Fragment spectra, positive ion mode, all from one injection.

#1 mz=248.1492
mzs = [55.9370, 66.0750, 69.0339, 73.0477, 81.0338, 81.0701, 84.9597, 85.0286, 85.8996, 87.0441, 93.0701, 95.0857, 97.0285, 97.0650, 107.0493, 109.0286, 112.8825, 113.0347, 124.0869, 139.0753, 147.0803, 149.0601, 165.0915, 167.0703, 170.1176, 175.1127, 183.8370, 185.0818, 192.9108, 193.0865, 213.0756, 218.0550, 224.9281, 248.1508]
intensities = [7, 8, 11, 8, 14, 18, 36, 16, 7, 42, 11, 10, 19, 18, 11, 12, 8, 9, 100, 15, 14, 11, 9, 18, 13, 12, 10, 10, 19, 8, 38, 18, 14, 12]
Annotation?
Ion formula probably C11H22NO5+. This scan alone may not settle the call. Elutes at 62 s.
Annotated peaks: 248.1508 = C11H22NO5+ precursor; 185.0818 = C9H13O4+ (C2H9NO lost); 170.1176 = C9H16NO2+ (C2H6O3 lost); 167.0703 = C9H11O3+ (C2H11NO2 lost); 165.0915 = C10H13O2+ (CH9NO3 lost); 149.0601 = C9H9O2+ (C2H13NO3 lost); 147.0803 = C10H11O+; 139.0753 = C8H11O2+; 109.0286 = C6H5O2+; 107.0493 = C7H7O+; 97.0650 = C6H9O+; 97.0285 = C5H5O2+; 95.0857 = C7H11+; 93.0701 = C7H9+; 87.0441 = C4H7O2+; 85.0286 = C4H5O2+; 81.0701 = C6H9+; 81.0338 = C5H5O+; 69.0339 = C4H5O+

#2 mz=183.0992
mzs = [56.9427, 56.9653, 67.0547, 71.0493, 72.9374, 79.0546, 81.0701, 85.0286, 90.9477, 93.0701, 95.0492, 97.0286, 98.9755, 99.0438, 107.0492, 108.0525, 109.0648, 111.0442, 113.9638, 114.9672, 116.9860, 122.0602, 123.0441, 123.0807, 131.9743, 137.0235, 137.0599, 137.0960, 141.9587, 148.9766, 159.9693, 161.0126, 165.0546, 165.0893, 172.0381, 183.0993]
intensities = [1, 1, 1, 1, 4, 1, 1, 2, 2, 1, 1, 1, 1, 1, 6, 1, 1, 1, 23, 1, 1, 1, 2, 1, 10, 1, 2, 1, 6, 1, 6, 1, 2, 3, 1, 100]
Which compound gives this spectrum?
Ion formula probably C6H11N6O+. This spectrum alone may not be enough to confirm it. Elutes at 59 s.

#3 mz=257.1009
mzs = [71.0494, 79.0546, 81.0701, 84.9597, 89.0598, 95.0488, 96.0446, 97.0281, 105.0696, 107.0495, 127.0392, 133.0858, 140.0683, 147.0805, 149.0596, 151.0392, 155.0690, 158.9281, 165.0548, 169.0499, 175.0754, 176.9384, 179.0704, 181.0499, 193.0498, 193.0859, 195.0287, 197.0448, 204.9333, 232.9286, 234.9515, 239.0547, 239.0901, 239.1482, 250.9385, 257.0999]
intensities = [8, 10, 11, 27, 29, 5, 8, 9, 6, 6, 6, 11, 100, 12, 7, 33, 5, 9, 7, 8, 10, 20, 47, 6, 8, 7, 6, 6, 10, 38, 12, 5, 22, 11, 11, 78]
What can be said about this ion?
Ion formula probably C12H17O6+. Another ion of the same compound would help confirm this. Elutes at 63 s.

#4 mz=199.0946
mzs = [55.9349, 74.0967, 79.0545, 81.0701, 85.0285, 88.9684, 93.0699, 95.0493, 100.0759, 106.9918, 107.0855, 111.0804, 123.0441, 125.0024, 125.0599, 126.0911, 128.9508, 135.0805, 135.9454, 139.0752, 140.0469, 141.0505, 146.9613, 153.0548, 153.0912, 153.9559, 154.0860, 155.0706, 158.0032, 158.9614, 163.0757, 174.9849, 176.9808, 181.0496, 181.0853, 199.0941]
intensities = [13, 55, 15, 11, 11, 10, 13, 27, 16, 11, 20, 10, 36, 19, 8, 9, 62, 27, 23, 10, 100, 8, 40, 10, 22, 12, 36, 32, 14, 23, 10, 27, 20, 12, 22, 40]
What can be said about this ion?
Ion formula probably C8H16NaO4+. Another ion of the same compound would help confirm this. Much of the strong signal is not assigned to this ion. Elutes at 62 s.

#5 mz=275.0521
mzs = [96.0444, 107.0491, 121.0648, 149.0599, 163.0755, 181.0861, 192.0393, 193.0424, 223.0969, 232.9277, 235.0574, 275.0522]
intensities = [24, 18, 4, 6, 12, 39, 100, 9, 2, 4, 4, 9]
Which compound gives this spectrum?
Ion formula probably C12H12NaO6+. Another ion of the same compound would help confirm this. Elutes at 59 s.
Annotated peaks: 275.0522 = C12H12NaO6+ precursor; 192.0393 = C8H9NaO4+•; 163.0755 = C10H11O2+; 149.0599 = C9H9O2+; 121.0648 = C8H9O+; 107.0491 = C7H7O+

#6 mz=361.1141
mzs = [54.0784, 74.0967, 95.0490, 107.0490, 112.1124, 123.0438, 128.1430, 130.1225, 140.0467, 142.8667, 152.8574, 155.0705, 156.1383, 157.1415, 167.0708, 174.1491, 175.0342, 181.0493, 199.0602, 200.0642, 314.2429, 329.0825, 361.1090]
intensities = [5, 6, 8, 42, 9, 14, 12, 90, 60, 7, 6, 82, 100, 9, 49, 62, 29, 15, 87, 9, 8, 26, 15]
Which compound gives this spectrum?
Likely formula C15H20O10 ([M+H]+, ion C15H21O10+). This scan alone may not settle the call. Elutes at 60 s.
Annotated peaks: 361.1090 = C15H21O10+ precursor; 199.0602 = C9H11O5+; 181.0493 = C9H9O4+; 167.0708 = C9H11O3+; 155.0705 = C8H11O3+; 140.0467 = C7H8O3+•; 123.0438 = C7H7O2+; 107.0490 = C7H7O+; 95.0490 = C6H7O+
Possible structures for C15H20O10 [M+H]+ (probability): Benzoic acid + 1O, 2MeO, O-Hex, COc1cc(C(=O)OC2OC(CO)C(O)C(O)C2O)cc(OC)c1O (0.24); Glucosyringic acid, COc1cc(C(=O)O)cc(OC)c1OC1OC(CO)C(O)C(O)C1O (0.11); none of these (0.65)

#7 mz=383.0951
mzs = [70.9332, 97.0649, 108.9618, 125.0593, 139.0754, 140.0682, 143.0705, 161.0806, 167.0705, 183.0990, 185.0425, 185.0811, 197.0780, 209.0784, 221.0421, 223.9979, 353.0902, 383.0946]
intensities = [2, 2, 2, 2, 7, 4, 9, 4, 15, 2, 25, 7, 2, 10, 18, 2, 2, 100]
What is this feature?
Ion formula probably C15H20NaO10+. This scan alone may not settle the call. Elutes at 57 s.
Annotated peaks: 383.0946 = C15H20NaO10+ precursor; 221.0421 = C9H10NaO5+; 209.0784 = C9H14NaO4+; 197.0780 = C8H14NaO4+; 185.0811 = C9H13O4+; 185.0425 = C6H10NaO5+; 183.0990 = C8H16NaO3+; 167.0705 = C9H11O3+; 161.0806 = C7H13O4+; 143.0705 = C7H11O3+; 139.0754 = C8H11O2+; 125.0593 = C7H9O2+; 97.0649 = C6H9O+
Possible structures for C15H20O10 [M+Na]+ (probability): Glucosyringic acid, COc1cc(C(=O)O)cc(OC)c1OC1OC(CO)C(O)C(O)C1O (0.07); COc1cc(C(=O)OC2C(O)C(O)C(O)C(O)C2O)cc(OC)c1O (0.04); Benzoic acid + 1O, 2MeO, O-Hex, COc1cc(C(=O)OC2OC(CO)C(O)C(O)C2O)cc(OC)c1O (0.04); COc1cc(C(=O)O)cc(CO)c1OC1OC(CO)C(O)C(O)C1O (0.03); none of these (0.82)

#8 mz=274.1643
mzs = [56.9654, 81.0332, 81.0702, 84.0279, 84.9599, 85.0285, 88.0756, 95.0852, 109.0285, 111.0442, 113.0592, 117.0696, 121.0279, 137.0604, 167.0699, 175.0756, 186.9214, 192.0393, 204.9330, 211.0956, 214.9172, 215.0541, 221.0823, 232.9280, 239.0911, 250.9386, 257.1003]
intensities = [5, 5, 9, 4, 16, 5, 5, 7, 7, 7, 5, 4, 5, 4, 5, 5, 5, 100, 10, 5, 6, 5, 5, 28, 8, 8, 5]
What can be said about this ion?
Low-mass fragments fit 95.0852 C7H11+, 81.0702 C6H9+. No formula scored well. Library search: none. Elutes at 62 s.

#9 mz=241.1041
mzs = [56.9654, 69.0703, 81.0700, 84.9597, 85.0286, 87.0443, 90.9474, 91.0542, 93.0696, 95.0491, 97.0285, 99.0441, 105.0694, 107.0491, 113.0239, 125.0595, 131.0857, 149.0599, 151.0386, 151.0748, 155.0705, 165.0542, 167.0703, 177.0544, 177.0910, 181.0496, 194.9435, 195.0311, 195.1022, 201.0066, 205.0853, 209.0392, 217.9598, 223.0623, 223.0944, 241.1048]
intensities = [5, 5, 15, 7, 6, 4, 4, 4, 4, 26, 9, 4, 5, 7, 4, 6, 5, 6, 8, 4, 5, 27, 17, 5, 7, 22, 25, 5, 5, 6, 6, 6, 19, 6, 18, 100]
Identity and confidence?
Neutral losses: H2O to 223.0944. Low-mass fragments fit 131.0857 C10H11+, 105.0694 C8H9+, 91.0542 C7H7+, 87.0443 C4H7O2+, 85.0286 C4H5O2+, 81.0700 C6H9+, 69.0703 C5H9+. No formula scored well. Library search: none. Elutes at 61 s.

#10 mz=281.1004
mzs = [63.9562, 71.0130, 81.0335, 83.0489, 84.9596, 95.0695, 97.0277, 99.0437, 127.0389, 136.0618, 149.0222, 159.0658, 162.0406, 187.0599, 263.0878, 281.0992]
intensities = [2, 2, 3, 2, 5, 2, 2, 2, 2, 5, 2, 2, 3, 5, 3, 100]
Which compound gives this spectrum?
[M+H]+ of C10H12N6O4; best candidate, uncertain: 3-hydroxy-2-(7H-purin-6-ylcarbamoylamino)butanoic acid, CC(O)C(NC(=O)Nc1ncnc2nc[nH]c12)C(=O)O. This scan alone may not settle the call. Elutes at 60 s.
Annotated peaks: 281.0992 = C10H13N6O4+ precursor; 263.0878 = C10H11N6O3+ (H2O lost); 187.0599 = C6H9N3O4+•; 162.0406 = C6H4N5O+; 136.0618 = C5H6N5+; 127.0389 = C6H7O3+; 99.0437 = C5H7O2+; 97.0277 = C5H5O2+; 83.0489 = C5H7O+; 81.0335 = C5H5O+; 71.0130 = C3H3O2+
Possible structures for C10H12N6O4 [M+H]+ (probability): 3-hydroxy-2-(7H-purin-6-ylcarbamoylamino)butanoic acid, CC(O)C(NC(=O)Nc1ncnc2nc[nH]c12)C(=O)O (0.56); none of these (0.44)

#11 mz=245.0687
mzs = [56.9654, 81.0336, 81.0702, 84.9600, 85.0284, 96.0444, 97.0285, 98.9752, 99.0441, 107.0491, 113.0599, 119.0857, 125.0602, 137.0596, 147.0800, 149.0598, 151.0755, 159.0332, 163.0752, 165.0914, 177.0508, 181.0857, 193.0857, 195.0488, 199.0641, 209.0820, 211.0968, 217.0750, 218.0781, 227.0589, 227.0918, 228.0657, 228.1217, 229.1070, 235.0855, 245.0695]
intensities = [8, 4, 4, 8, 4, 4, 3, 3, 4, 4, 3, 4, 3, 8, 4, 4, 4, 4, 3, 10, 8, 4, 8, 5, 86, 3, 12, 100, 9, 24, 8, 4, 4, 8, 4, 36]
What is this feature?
Reads as metal adduct ion. This scan alone may not settle the call. Elutes at 58 s.

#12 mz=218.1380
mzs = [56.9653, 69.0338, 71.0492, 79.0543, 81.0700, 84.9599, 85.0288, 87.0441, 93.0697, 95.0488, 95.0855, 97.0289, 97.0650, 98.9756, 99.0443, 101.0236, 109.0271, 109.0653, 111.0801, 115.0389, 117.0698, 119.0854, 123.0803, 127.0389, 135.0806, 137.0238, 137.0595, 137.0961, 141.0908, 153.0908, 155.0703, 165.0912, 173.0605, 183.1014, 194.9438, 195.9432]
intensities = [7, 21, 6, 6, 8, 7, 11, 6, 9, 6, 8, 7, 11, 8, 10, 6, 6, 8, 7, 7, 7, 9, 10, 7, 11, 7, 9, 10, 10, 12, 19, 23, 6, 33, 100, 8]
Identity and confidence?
Ion formula probably C10H20NO4+. Elutes at 63 s.
Annotated peaks: 183.1014 = C10H15O3+ (H2O + NH3 lost); 165.0912 = C10H13O2+ (2 H2O + NH3 lost); 155.0703 = C8H11O3+ (C2H9NO lost); 153.0908 = C9H13O2+ (CH7NO2 lost); 141.0908 = C8H13O2+ (C2H7NO2 lost); 137.0961 = C9H13O+ (CH7NO3 lost); 137.0595 = C8H9O2+ (C2H11NO2 lost); 135.0806 = C9H11O+ (CH9NO3 lost); 123.0803 = C8H11O+ (C2H9NO3 lost); 119.0854 = C9H11+ (CH9NO4 lost); 117.0698 = C9H9+; 115.0389 = C5H7O3+; 111.0801 = C7H11O+; 109.0653 = C7H9O+; 101.0236 = C4H5O3+; 99.0443 = C5H7O2+; 97.0650 = C6H9O+; 97.0289 = C5H5O2+; 95.0855 = C7H11+; 95.0488 = C6H7O+; 93.0697 = C7H9+; 87.0441 = C4H7O2+; 85.0288 = C4H5O2+; 81.0700 = C6H9+; 79.0543 = C6H7+; 71.0492 = C4H7O+; 69.0338 = C4H5O+

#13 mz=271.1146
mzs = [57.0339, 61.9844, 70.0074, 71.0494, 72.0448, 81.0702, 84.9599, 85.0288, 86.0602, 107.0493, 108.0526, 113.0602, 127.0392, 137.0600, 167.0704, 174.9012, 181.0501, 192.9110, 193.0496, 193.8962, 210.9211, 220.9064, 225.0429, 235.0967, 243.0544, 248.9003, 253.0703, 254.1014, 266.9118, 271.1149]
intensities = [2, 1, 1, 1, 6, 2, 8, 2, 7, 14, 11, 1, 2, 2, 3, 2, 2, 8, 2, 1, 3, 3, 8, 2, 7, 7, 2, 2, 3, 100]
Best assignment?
Reads as inorganic or metal-containing ion. This scan alone may not settle the call. Elutes at 60 s.

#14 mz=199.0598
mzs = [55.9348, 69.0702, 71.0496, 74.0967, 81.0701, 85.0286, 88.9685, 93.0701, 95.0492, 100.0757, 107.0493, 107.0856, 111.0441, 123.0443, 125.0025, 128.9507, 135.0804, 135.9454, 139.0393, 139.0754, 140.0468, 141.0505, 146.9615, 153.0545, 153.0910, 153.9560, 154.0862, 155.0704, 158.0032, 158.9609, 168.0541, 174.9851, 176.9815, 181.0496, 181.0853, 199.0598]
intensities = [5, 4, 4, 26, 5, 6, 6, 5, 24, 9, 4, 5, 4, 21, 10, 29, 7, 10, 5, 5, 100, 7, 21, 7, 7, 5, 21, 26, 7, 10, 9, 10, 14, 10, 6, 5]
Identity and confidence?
[M+H]+ of C9H10O5; a weak lead is Syringic acid, COc1cc(C(=O)O)cc(OC)c1O or something close to it. Class: Benzene and substituted derivatives. Elutes at 57 s.
Annotated peaks: 199.0598 = C9H11O5+ precursor; 181.0496 = C9H9O4+ (H2O lost); 155.0704 = C8H11O3+ (CO2 lost); 153.0545 = C8H9O3+ (CH2O2 lost); 140.0468 = C7H8O3+•; 139.0393 = C7H7O3+ (C2H4O2 lost); 123.0443 = C7H7O2+ (C2H4O3 lost); 111.0441 = C6H7O2+ (C3H4O3 lost); 107.0493 = C7H7O+ (C2H4O4 lost); 95.0492 = C6H7O+; 93.0701 = C7H9+; 85.0286 = C4H5O2+; 81.0701 = C6H9+; 71.0496 = C4H7O+; 69.0702 = C5H9+
Possible structures for C9H10O5 [M+H]+ (probability): Syringic acid, COc1cc(C(=O)O)cc(OC)c1O (0.24); 3-Hydroxy-4,5-dimethoxybenzoic acid, COc1cc(C(=O)O)cc(O)c1OC (0.18); none of these (0.58)

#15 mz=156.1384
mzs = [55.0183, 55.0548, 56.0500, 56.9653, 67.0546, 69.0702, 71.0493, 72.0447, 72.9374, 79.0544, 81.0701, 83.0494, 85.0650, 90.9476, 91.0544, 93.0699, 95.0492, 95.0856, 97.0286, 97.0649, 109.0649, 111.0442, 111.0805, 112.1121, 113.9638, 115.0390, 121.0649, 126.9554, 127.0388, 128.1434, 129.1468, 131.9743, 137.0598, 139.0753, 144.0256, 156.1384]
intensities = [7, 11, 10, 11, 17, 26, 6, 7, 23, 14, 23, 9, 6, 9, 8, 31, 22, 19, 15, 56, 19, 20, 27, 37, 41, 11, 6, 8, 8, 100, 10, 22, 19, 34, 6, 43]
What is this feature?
Likely formula C9H17NO ([M+H]+, ion C9H18NO+). Elutes at 59 s.
Annotated peaks: 156.1384 = C9H18NO+ precursor; 128.1434 = C8H18N+ (CO lost); 112.1121 = C7H14N+ (C2H4O lost); 111.0805 = C7H11O+ (C2H7N lost); 97.0649 = C6H9O+ (C3H9N lost); 95.0856 = C7H11+ (C2H7NO lost); 93.0699 = C7H9+ (C2H9NO lost); 85.0650 = C5H9O+ (C4H9N lost); 83.0494 = C5H7O+ (C4H11N lost); 81.0701 = C6H9+ (C3H9NO lost); 79.0544 = C6H7+ (C3H11NO lost); 72.0447 = C3H6NO+ (C6H12 lost); 71.0493 = C4H7O+ (C5H11N lost); 69.0702 = C5H9+ (C4H9NO lost); 67.0546 = C5H7+ (C4H11NO lost); 56.0500 = C3H6N+; 55.0548 = C4H7+; 55.0183 = C3H3O+

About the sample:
Organism: Mus musculus
Acquired on: Q Exactive
Study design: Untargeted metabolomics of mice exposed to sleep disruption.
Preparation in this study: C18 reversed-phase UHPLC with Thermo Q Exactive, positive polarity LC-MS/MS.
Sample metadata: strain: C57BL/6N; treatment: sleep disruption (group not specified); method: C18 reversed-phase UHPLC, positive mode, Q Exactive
Data set: ONR MouseStudy
Tags: Sleep disruption
